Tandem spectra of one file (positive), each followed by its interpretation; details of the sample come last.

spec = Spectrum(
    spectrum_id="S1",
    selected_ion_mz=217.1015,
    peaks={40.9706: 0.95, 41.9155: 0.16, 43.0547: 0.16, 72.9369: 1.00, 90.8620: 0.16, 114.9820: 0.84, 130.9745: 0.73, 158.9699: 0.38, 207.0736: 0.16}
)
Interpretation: Likely inorganic or metal-containing ion. A better scan would help confirm this. Confidence 0.78. Elutes at 29.9 min. CE 20.

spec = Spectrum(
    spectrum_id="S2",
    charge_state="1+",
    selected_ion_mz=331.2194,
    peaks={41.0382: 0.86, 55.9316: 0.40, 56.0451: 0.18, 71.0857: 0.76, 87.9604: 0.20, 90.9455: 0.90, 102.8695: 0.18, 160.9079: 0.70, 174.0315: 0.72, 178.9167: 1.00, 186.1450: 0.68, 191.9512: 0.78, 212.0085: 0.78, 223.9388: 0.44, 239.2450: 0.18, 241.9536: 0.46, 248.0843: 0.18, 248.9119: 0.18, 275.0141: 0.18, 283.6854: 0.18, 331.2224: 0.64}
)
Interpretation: By mass alone: 71.0857 C5H11+, 41.0382 C3H5+. Elutes at 29.9 min. CE 20.

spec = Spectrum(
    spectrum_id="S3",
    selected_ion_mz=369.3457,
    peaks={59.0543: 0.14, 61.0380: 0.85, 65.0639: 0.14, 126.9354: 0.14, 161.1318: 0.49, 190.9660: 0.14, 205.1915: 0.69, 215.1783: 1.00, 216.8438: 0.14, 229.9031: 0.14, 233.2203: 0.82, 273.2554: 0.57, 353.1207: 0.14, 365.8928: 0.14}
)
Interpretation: Ranked ion formulas (unconfirmed): C22H45N2O2+ (51% of fragment height). Top candidate: [M+H]+ of C22H44N2O2. If C22H45N2O2+: fragment formulas: 233.2203 C12H29N2O2+, 205.1915 C10H25N2O2+, 161.1318 C12H17+. Elutes at 29.8 min. CE 20.

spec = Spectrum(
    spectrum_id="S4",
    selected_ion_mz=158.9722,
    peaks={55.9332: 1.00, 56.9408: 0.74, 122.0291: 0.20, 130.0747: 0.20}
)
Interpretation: Likely inorganic or metal-containing ion. Confidence 0.65. Elutes at 29.8 min. CE 20.

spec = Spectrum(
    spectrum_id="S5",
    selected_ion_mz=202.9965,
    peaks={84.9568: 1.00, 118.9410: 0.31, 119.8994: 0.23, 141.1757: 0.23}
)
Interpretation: Likely inorganic or metal-containing ion. Confidence 0.65. Elutes at 29.8 min. CE 20.

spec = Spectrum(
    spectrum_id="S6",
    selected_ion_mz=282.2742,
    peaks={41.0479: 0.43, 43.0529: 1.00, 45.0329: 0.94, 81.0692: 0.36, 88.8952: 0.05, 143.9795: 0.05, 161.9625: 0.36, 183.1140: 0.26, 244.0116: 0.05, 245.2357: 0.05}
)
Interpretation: Best ion formula, uncertain: C18H36NO+. A better scan would help confirm this. Confidence 0.68. Elutes at 29.8 min. CE 20.
Peak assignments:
- 81.0692: C6H9+
- 45.0329: C2H5O+
- 43.0529: C3H7+

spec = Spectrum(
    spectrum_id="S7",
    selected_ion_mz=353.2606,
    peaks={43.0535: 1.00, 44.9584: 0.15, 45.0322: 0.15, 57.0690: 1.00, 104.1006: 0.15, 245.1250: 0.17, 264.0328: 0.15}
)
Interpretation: By mass alone: 57.0690 C4H9+, 45.0322 C2H5O+, 43.0535 C3H7+. Elutes at 29.8 min. CE 20.

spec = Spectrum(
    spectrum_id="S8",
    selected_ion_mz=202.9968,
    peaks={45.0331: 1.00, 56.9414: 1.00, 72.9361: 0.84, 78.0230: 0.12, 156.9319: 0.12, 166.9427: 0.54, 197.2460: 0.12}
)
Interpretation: Likely inorganic or metal-containing ion. Confidence 0.65. Elutes at 29.8 min. CE 20.

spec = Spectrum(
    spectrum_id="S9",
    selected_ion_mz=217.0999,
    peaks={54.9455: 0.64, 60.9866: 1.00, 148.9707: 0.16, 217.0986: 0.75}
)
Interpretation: Likely inorganic or metal-containing ion. A better scan would help confirm this. Confidence 0.74. Elutes at 29.8 min. CE 20.

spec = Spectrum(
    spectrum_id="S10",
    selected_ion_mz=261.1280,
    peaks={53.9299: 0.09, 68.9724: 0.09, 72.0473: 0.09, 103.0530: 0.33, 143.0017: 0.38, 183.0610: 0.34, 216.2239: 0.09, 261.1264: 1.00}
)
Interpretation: The ion is C10H22NaO6+. Another ion of the same compound would help confirm this. Elutes at 29.9 min. CE 20.

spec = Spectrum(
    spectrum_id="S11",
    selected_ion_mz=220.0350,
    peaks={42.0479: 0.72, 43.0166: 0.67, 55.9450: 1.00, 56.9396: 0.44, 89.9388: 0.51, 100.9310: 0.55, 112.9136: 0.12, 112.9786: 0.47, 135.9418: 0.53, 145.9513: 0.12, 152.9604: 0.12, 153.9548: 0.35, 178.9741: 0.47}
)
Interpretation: Likely inorganic or metal-containing ion. Confidence 0.65. Elutes at 29.8 min. CE 20.

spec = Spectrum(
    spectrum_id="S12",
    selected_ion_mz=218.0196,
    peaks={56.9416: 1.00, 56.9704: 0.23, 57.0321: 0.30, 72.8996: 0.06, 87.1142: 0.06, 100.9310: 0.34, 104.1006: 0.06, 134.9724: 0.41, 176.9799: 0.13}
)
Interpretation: Likely inorganic or metal-containing ion. Confidence 0.65. Elutes at 29.9 min. CE 20.

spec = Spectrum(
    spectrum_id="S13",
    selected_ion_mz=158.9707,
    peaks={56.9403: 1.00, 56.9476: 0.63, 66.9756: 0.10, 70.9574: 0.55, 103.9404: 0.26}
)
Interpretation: Likely inorganic or metal-containing ion. Confidence 0.80. Elutes at 29.9 min. CE 20.

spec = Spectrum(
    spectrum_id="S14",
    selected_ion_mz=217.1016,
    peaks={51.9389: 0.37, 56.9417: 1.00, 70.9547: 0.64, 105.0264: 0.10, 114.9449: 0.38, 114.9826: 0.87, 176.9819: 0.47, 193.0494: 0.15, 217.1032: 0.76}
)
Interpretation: Likely inorganic or metal-containing ion. A better scan would help confirm this. Confidence 0.78. Elutes at 29.8 min. CE 20.

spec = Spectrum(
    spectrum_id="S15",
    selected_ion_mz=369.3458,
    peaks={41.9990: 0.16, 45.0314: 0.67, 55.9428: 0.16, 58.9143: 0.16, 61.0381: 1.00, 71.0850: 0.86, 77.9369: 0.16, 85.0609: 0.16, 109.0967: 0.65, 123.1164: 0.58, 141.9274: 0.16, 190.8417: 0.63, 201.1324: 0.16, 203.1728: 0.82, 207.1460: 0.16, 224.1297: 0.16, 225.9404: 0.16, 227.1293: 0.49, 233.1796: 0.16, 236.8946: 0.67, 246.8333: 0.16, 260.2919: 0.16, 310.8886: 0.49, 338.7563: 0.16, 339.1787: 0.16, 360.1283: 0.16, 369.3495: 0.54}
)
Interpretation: Ranked ion formulas (unconfirmed): C22H45N2O2+ (36% of fragment height). By mass alone: 71.0850 C5H11+, 45.0314 C2H5O+. Elutes at 29.9 min. CE 20.

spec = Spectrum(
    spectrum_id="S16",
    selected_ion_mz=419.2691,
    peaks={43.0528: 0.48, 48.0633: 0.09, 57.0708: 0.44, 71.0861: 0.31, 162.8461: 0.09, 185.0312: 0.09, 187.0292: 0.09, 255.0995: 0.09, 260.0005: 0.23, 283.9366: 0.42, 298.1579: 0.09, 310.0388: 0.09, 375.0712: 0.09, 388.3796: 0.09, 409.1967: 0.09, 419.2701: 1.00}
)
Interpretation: By mass alone: 71.0861 C5H11+, 57.0708 C4H9+, 43.0528 C3H7+. Elutes at 29.8 min. CE 20.

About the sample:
Sample origin: Homo sapiens
Instrument: Bruker TIMS tof MS
Preparation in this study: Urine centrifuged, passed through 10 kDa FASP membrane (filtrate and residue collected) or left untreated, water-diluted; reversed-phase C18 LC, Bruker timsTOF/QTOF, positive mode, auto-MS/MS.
Sample metadata: material: urine; extract: FASP filtrate; sample source: Urine; chromatography: Reversed phase; Bruker Intensity Solo 1.8 C18-2 (2.1 × 100 mm 1.8 μm 90 Å)
Study: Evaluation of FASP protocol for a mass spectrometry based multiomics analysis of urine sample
